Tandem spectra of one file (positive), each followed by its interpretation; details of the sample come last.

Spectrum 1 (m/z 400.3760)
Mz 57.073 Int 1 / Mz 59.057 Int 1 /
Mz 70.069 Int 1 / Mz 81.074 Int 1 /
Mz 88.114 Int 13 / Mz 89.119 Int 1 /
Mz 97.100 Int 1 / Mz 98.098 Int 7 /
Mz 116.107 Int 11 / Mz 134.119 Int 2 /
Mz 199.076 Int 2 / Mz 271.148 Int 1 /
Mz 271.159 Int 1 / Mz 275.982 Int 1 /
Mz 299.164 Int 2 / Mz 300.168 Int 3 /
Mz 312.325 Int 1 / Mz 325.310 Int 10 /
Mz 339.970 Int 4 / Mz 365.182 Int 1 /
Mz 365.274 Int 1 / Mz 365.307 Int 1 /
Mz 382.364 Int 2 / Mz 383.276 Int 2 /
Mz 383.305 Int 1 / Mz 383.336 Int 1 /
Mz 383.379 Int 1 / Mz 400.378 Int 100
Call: Best ion formula, uncertain: C24H50NO3+. This scan alone may not settle the call. Eluted at 4.4 min.

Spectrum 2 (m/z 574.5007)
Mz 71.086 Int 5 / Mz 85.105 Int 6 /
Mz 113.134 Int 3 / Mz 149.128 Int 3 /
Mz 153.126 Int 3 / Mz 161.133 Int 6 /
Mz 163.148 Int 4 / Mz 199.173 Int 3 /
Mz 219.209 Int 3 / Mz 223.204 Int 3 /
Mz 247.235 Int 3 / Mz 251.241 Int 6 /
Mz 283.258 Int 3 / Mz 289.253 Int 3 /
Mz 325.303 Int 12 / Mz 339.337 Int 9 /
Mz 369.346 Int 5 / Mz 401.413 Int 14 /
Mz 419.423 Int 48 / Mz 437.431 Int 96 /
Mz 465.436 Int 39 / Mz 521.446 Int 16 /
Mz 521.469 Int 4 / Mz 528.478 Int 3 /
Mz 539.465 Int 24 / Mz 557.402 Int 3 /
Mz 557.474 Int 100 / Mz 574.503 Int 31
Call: Mass differences fit H2O + NH3 to 539.465. Fragments with one fitting formula: 161.133 C12H17+. No confident formula. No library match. Eluted at 4.3 min.

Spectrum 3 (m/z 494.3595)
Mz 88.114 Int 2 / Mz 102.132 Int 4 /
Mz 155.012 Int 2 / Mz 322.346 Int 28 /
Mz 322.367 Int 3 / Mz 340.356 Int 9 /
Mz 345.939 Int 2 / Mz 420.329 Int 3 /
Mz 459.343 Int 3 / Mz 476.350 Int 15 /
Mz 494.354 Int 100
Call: Mass differences fit H2O to 476.350. No confident formula. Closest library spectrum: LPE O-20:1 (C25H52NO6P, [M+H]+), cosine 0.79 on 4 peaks; too weak to name it. Eluted at 3.9 min.

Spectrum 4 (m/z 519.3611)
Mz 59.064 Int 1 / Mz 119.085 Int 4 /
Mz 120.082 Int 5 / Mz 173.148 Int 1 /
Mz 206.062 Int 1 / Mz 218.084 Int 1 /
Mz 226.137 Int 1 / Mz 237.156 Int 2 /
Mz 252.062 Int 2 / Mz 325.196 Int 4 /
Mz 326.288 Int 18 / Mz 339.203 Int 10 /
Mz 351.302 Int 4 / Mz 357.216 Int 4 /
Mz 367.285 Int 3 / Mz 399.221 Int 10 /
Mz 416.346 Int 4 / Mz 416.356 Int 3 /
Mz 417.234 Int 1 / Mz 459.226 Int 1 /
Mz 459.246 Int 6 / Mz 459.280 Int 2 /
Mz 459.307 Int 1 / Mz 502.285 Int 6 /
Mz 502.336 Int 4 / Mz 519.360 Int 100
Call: Mass differences fit NH3 to 502.336. Fragments with one fitting formula: 120.082 C8H10N+, 119.085 C9H11+. Possible markers: 120.082 (phenylalanine immonium). No confident formula. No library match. Eluted at 3.3 min.

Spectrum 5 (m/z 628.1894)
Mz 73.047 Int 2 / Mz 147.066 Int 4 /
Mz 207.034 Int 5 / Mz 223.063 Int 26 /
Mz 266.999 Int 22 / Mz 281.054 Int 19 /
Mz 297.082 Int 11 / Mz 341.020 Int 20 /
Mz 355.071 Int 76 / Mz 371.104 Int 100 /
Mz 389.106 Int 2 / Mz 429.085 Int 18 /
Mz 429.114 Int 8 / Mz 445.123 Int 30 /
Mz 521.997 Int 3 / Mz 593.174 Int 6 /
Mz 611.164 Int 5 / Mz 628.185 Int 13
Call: No confident formula. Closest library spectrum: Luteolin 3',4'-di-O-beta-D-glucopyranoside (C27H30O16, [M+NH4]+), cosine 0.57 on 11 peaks; too weak to name it. Eluted at 3.9 min.

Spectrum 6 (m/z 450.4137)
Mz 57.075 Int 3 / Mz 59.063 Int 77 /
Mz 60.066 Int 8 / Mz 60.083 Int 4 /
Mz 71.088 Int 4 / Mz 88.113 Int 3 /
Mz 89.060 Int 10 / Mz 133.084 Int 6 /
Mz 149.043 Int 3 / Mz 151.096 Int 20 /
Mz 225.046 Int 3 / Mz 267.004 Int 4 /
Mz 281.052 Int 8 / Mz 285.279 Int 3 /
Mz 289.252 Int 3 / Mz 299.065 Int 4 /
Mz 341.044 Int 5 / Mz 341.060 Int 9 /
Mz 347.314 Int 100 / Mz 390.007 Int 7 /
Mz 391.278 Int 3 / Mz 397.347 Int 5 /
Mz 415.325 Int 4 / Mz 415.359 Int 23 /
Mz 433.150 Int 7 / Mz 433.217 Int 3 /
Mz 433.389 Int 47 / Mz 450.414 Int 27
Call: Mass differences fit NH3 to 433.389. Fragments with one fitting formula: 89.060 C4H9O2+. No confident formula. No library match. Eluted at 3.8 min.

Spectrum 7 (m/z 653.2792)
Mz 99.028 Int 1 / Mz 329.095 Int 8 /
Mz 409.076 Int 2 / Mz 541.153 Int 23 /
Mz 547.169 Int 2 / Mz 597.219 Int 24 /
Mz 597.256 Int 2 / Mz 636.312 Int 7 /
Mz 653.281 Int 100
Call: Mass differences fit C4H8 to 597.219. Formula candidates: C32H45O14+ (score 0.32, explains 76%). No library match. Eluted at 3.8 min.

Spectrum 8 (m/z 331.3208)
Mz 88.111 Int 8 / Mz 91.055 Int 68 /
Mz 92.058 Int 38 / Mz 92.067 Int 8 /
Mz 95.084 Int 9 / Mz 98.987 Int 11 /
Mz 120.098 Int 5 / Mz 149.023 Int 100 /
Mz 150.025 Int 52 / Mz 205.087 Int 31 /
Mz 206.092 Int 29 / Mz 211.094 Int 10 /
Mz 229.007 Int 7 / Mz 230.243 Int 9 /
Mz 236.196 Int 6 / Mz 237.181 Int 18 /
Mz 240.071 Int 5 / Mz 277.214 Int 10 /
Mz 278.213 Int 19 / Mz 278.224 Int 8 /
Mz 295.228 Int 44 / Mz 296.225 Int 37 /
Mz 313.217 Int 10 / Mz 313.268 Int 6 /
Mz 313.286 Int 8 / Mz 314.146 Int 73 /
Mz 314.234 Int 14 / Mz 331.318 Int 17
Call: Fragments with one fitting formula: 91.055 C7H7+, 88.111 C5H14N+. Possible markers: 91.055 (benzyl or tropylium). No confident formula. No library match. Eluted at 3.9 min.

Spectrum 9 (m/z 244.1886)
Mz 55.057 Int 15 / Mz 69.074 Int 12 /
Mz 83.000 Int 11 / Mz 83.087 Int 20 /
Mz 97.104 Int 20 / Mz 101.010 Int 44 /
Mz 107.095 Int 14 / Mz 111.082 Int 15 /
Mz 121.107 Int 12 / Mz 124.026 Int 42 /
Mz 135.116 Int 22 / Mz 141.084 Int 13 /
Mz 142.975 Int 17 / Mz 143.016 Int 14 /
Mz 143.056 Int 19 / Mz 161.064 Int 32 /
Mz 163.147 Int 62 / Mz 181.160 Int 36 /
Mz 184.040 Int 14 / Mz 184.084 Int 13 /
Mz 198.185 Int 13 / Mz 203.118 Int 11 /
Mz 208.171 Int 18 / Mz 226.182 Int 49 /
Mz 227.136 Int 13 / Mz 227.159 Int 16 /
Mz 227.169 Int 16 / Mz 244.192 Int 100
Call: Best ion formula, uncertain: C13H26NO3+. Eluted at 3.3 min.

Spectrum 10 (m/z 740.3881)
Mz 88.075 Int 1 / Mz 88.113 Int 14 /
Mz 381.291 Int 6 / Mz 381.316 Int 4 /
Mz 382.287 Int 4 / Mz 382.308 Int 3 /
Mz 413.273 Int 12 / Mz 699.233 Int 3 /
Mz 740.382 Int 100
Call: Fragments with one fitting formula: 88.113 C5H14N+, 88.075 C4H10NO+. No confident formula. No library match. Eluted at 3.8 min.

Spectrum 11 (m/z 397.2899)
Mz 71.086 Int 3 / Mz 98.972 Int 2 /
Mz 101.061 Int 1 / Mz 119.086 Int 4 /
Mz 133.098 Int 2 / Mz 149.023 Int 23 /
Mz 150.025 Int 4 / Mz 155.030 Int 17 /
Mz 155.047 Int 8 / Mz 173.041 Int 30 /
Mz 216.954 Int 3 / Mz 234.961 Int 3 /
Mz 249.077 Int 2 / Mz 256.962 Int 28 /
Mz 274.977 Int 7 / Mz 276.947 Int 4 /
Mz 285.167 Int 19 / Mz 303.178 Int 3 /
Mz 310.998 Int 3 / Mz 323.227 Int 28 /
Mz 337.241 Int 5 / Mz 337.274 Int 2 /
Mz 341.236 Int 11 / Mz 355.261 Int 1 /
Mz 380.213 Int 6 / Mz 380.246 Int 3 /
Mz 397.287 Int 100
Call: Fragments with one fitting formula: 119.086 C9H11+, 71.086 C5H11+. No confident formula. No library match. Eluted at 3.6 min.

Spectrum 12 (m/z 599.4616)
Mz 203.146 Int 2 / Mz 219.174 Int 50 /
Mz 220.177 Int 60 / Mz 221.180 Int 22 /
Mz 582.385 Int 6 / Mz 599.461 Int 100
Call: Best ion formula, uncertain: C36H64NaO5+. Another ion of the same compound would help confirm this. Eluted at 3.2 min.

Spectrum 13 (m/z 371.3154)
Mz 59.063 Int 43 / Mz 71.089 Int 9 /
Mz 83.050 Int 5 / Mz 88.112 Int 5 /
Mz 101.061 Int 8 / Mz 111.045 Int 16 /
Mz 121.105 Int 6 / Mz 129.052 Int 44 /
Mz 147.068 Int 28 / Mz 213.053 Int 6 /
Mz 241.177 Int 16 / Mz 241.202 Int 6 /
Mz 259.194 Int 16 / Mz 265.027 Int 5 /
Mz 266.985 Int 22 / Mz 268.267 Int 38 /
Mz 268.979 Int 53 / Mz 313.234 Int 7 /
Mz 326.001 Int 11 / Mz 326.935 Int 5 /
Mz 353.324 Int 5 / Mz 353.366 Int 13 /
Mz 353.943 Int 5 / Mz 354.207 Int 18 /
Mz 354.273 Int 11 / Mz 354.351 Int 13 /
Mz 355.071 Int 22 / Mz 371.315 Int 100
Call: Composition C22H43O4+; not identified further. This scan alone may not settle the call. Eluted at 3.8 min.

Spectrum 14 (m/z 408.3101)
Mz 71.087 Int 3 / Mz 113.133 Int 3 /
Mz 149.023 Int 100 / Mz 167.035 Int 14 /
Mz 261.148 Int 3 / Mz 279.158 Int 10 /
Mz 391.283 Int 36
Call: Ion C24H42NO4+, likely [M+NH4]+ of C24H38O4; structure open. Eluted at 3.7 min.
Annotated peaks: 149.023: C8H5O3+; 167.035: C8H7O4+; 391.283: C24H39O4+
Candidates for C24H38O4 [M+NH4]+, with the chance of each: Bis(2-ethylhexyl) terephthalate, CCCCC(CC)COC(=O)c1ccc(C(=O)OCC(CC)CCCC)cc1: 0.30; bis(2-ethylhexyl) benzene-1,3-dicarboxylate, CCCCC(CC)COC(=O)c1cccc(C(=O)OCC(CC)CCCC)c1: 0.09; dioctyl benzene-1,4-dicarboxylate, CCCCCCCCOC(=O)c1ccc(C(=O)OCCCCCCCC)cc1: 0.06; bis(6-methylheptyl) benzene-1,3-dicarboxylate, CC(C)CCCCCOC(=O)c1cccc(C(=O)OCCCCCC(C)C)c1: 0.04; dioctyl benzene-1,3-dicarboxylate, CCCCCCCCOC(=O)c1cccc(C(=O)OCCCCCCCC)c1: 0.04; none of these: 0.47

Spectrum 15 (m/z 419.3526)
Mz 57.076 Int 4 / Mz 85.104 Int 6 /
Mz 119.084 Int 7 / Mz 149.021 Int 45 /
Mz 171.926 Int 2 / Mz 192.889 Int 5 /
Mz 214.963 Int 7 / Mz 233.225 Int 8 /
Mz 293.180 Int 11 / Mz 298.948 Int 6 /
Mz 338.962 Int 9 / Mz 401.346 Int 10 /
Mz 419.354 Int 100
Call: Best ion formula, uncertain: C27H47O3+. This scan alone may not settle the call. Eluted at 3.6 min.

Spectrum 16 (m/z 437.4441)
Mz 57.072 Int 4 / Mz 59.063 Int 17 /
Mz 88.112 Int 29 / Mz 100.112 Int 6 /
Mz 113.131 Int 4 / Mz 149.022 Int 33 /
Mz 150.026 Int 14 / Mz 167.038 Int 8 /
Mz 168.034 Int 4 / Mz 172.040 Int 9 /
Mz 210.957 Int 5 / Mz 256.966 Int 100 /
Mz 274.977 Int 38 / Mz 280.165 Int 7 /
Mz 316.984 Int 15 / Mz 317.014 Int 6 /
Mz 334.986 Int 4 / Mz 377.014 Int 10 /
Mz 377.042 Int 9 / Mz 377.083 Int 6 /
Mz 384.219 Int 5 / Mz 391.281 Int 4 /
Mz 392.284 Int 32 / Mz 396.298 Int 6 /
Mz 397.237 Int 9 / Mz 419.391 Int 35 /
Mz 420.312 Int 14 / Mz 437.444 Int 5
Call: Best ion formula, uncertain: C28H57N2O+. This scan alone may not settle the call. Some main peaks are unassigned, so the spectrum may be mixed. Eluted at 4.5 min.

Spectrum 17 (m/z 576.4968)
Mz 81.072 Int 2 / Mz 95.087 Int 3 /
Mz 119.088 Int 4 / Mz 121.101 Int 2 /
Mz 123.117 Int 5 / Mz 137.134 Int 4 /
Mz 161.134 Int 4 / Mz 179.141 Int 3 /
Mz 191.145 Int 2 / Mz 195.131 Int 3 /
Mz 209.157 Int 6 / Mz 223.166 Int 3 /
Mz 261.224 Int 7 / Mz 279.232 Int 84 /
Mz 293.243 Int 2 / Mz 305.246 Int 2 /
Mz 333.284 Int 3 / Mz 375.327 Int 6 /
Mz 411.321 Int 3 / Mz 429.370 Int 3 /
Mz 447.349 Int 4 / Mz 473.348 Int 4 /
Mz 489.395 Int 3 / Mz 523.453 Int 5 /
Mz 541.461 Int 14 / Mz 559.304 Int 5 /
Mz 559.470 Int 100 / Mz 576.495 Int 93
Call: Mass differences fit H2O + NH3 to 541.461. Formula candidates: C36H66NO4+ (score 0.91, explains 58%). Top candidate: [M+NH4]+ of C36H62O4. Assuming C36H66NO4+: fragment formulas: 559.470 C36H63O4+, 541.461 C36H61O3+, 523.453 C36H59O2+, 447.349 C28H47O4+, 375.327 C25H43O2+, 279.232 C18H31O2+, 123.117 C9H15+. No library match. Eluted at 4.0 min.

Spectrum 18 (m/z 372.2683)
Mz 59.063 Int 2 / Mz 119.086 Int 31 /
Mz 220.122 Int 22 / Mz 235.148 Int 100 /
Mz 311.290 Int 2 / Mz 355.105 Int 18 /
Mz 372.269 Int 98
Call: Fragments with one fitting formula: 119.086 C9H11+. Formula candidates: C27H34N+ (score 0.47, explains 46%). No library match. Eluted at 3.7 min.

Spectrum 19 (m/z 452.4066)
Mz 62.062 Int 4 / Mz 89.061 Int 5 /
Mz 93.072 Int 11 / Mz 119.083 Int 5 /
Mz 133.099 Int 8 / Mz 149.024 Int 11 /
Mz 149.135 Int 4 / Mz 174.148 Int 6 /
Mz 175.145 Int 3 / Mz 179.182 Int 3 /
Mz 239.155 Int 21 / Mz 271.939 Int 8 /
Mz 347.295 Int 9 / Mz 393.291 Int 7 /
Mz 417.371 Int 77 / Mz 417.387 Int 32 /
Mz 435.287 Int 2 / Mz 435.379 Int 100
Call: Mass differences fit H2O + NH3 to 417.371. Fragments with one fitting formula: 89.061 C4H9O2+. No confident formula. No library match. Eluted at 4.0 min.

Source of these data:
Species: Homo sapiens
Material: plasma
Clinical group: metabolic syndrome
Time: visit 4
Title: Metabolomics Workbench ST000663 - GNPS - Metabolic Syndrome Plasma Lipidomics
